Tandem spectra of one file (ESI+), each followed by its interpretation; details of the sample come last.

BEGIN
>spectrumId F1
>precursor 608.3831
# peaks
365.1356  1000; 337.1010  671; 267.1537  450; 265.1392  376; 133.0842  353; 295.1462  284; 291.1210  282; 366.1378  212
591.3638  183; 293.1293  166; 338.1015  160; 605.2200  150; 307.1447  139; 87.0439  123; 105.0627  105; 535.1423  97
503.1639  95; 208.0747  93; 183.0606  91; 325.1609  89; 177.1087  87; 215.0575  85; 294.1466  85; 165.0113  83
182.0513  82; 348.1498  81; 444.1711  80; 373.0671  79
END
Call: Ion formula probably C26H58NO14+. This scan alone may not settle the call. Some main peaks are unassigned, so the spectrum may be mixed. Observed at 3.5 min.

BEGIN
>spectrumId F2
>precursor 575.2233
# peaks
337.1046  1000; 365.1349  673 [C20H22NaO5+]; 261.1083  295 [C13H18NaO4+]; 181.0519  259; 338.1133  165; 205.0809  94; 265.1421  94 [C15H21O4+]; 339.1038  76 [C14H20NaO8+]
255.1256  72; 267.1901  71; 365.1999  71; 366.1370  68; 462.0707  68; 262.1158  67; 265.1014  66 [C21H13+]; 558.1917  66
415.0350  66; 195.0870  65; 348.0912  65; 365.2319  62; 441.2376  61 [C28H34NaO3+]; 195.0153  57; 269.0676  56; 360.9927  55
247.1251  54; 405.0783  52; 492.1865  51; 327.0027  50
END
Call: C31H36NaO9+; most likely C31H36O9 as [M+Na]+. No structure assigned. This scan alone may not settle the call. Observed at 3.3 min.

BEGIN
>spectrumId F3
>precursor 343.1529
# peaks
105.0336  1000 [C7H5O+]; 163.0753  444 [C10H11O2+]; 215.0158  101; 231.0234  78; 106.0369  68; 105.0763  61; 140.0355  50; 153.0963  45
245.0287  45; 277.0582  45; 135.0686  44; 207.0311  44; 176.0657  43; 254.9965  42; 208.9926  41; 108.9983  41
308.0829  39; 274.0130  38; 150.0942  38; 295.0985  36; 160.9877  34; 134.9961  34; 286.1588  33; 171.0363  33
175.0828  33; 167.0200  33; 181.0548  30; 185.9796  30
END
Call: Likely Di(propylene glycol) dibenzoate, CC(COCC(C)OC(=O)c1ccccc1)OC(=O)c1ccccc1 or a close isomer (C20H22O5, [M+H]+). Class: Benzene and substituted derivatives. Observed at 3.2 min.
Possible structures for C20H22O5 [M+H]+ (probability): Di(propylene glycol) dibenzoate, CC(COCC(C)OC(=O)c1ccccc1)OC(=O)c1ccccc1 (43%); 3-(2-benzoyloxypropoxy)propyl benzoate, CC(COCCCOC(=O)c1ccccc1)OC(=O)c1ccccc1 (11%); 2-(2-benzoyloxypropoxy)propyl benzoate, CC(COC(=O)c1ccccc1)OCC(C)OC(=O)c1ccccc1 (7%); none of these (39%)

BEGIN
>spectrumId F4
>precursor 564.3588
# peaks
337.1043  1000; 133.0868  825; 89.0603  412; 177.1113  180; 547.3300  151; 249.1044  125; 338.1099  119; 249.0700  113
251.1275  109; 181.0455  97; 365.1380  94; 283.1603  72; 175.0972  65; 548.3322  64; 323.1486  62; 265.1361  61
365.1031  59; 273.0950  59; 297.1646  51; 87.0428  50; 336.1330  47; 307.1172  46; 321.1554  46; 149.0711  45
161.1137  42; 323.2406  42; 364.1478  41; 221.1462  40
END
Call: The ion is C24H54NO13+. This scan alone may not settle the call. Observed at 3.5 min.

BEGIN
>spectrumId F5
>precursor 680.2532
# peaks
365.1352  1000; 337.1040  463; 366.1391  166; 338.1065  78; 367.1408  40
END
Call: Candidate ion formulas, none certain: C30H43NNaO15+, score 0.13. Observed at 3.1 min.

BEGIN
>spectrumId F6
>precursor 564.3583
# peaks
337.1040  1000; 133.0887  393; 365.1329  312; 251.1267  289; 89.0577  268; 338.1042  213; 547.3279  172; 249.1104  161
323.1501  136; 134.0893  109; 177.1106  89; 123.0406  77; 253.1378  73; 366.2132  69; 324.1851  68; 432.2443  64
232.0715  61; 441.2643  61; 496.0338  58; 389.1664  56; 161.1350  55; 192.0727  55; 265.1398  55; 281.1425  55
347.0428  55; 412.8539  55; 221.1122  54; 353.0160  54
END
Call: Ion formula probably C24H54NO13+. This scan alone may not settle the call. Some main peaks are unassigned, so the spectrum may be mixed. Observed at 3.5 min.

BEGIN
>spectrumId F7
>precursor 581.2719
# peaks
267.1551  1000 [C13H24NaO4+]; 337.1040  944 [C18H18NaO5+]; 338.1051  173; 268.1639  105; 265.1451  67; 270.1721  60; 365.1361  51; 265.1037  45 [C12H18NaO5+]
341.1758  43; 269.1730  42 [C15H25O4+]; 319.1191  39; 353.1934  38; 339.1154  35; 266.1450  34; 251.1227  32; 366.1513  29
255.0797  29; 316.0345  28; 320.1088  26; 277.0364  25; 269.0816  23; 181.0469  23; 337.2099  22; 523.2886  22
311.0750  22; 269.1421  21; 295.1064  21; 337.3192  21
END
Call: Ion formula probably C31H42NaO9+. This scan alone may not settle the call. Observed at 3.5 min.

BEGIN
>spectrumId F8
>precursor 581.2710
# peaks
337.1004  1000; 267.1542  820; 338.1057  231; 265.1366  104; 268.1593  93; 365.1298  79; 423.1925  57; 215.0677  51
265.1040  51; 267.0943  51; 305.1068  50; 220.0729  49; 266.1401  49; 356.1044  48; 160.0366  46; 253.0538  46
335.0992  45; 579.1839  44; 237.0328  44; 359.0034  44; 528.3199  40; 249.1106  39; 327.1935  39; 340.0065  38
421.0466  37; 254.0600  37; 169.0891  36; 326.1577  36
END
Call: Ion formula probably C31H42NaO9+. This scan alone may not settle the call. Some main peaks are unassigned, so the spectrum may be mixed. Observed at 3.5 min.

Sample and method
Source: Homo sapiens
Acquired on: maXis
Study design: Swab samples from pediatric cystic fibrosis patients were profiled by LC-MS/MS for metabolomics.
Clinical group: pediatric cystic fibrosis
Method: maXis LC-MS/MS
Dataset: Pediatric CF samples
Tags: Cystic fibrosis, pediatric
